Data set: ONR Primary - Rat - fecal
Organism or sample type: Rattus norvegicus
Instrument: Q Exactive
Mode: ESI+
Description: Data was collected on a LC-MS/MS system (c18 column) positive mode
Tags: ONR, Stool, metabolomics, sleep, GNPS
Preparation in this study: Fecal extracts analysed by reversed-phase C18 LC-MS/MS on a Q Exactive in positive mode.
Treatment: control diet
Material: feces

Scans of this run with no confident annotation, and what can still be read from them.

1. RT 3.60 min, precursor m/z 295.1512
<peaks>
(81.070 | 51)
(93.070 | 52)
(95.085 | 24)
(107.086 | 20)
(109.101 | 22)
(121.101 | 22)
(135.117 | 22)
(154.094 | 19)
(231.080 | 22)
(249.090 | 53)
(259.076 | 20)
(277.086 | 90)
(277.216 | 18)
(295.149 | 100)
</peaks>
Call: Low-mass fragments fit 135.117 C10H15+, 121.101 C9H13+, 109.101 C8H13+, 107.086 C8H11+, 95.085 C7H11+, 93.070 C7H9+, 81.070 C6H9+. No formula scored well. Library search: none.

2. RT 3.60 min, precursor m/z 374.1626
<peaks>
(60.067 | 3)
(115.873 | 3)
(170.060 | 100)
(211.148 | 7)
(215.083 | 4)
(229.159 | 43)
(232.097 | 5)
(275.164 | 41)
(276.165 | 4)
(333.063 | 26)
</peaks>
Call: Best ion formula, uncertain: C17H28NO6S+. A better scan would help confirm this.
Peaks: 170.060: C11H8NO+ | 211.148: C16H19+ | 229.159: C16H21O+ | 275.164: C17H23O3+

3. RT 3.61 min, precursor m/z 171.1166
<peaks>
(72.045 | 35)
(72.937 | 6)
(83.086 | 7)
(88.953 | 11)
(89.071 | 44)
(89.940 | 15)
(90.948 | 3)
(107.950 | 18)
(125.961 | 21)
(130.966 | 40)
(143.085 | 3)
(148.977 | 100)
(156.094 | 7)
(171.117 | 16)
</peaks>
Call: The ion is C13H15+. Possibly formed in the source. Much of the strong signal is not assigned to this ion.

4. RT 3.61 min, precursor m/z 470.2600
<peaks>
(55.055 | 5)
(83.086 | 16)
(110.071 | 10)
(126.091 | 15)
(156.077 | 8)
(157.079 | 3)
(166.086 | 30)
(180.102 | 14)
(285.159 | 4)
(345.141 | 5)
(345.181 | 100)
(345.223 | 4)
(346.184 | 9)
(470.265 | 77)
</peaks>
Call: Low-mass fragments fit 156.077 C6H10N3O2+, 126.091 C7H12NO+, 83.086 C6H11+, 55.055 C4H7+. Formula candidates: C21H36N5O7+ 0.09. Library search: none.

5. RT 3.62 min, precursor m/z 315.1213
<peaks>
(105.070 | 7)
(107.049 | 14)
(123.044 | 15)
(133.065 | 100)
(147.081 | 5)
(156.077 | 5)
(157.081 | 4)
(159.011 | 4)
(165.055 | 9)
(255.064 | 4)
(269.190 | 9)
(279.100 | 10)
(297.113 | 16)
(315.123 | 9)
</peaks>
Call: [M+H]+ of C18H18O5; a weak lead is 6-Hydroxyenterolactone, O=C1OCC(Cc2cccc(O)c2)C1Cc1cc(O)ccc1O or something close to it. Likely class: Furanoid lignans.
Peaks: 105.070: C8H9+ | 107.049: C7H7O+ | 123.044: C7H7O2+ | 133.065: C9H9O+ | 147.081: C10H11O+ | 165.055: C9H9O3+ | 255.064: C15H11O4+ | 279.100: C18H15O3+ | 297.113: C18H17O4+ | 315.123: precursor
Chance of each structure for C18H18O5 [M+H]+: 5-Hydroxyenterolactone, O=C1OCC(Cc2cccc(O)c2)C1Cc1cc(O)cc(O)c1: 0.26 | 4'-Hydroxyenterolactone, O=C1OCC(Cc2ccc(O)c(O)c2)C1Cc1cccc(O)c1: 0.10 | 4-Hydroxyenterolactone, O=C1OCC(Cc2cccc(O)c2)C1Cc1ccc(O)c(O)c1: 0.08 | 6'-Hydroxyenterolactone, O=C1OCC(Cc2cc(O)ccc2O)C1Cc1cccc(O)c1: 0.04 | 6-Hydroxyenterolactone, O=C1OCC(Cc2cccc(O)c2)C1Cc1cc(O)ccc1O: 0.04 | none of these: 0.48

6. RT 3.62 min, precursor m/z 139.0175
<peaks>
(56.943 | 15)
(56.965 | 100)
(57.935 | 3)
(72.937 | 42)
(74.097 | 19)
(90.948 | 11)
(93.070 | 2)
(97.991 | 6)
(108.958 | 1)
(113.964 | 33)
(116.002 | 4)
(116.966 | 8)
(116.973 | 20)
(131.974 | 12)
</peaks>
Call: Likely inorganic or metal-containing ion.

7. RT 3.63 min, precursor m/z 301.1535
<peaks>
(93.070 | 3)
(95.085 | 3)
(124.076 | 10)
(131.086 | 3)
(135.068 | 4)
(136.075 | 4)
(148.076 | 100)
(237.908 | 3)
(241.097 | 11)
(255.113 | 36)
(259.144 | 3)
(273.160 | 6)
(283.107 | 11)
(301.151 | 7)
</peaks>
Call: Best ion formula, uncertain: C17H21N2O3+. A better scan would help confirm this.
Peaks: 124.076: C7H10NO+ | 148.076: C9H10NO+ | 241.097: C14H13N2O2+ | 255.113: C15H15N2O2+ | 273.160: C16H21N2O2+

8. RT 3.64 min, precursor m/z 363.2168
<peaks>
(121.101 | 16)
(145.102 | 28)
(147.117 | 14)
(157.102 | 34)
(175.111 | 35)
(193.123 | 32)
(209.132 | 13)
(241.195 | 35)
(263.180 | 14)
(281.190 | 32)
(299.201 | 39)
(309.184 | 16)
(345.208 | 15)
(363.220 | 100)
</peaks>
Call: Neutral losses: CH2O2 + H2O to 299.201. Formula candidates: C21H31O5+ 0.89. If right, neutral C21H30O5, [M+H]+. If C21H31O5+: assigned ions: 309.184 C21H25O2+, 299.201 C20H27O2+, 281.190 C20H25O+, 263.180 C20H23+, 241.195 C18H25+, 193.123 C12H17O2+, 175.111 C12H15O+, 157.102 C12H13+, 147.117 C11H15+, 145.102 C11H13+, 121.101 C9H13+. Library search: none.
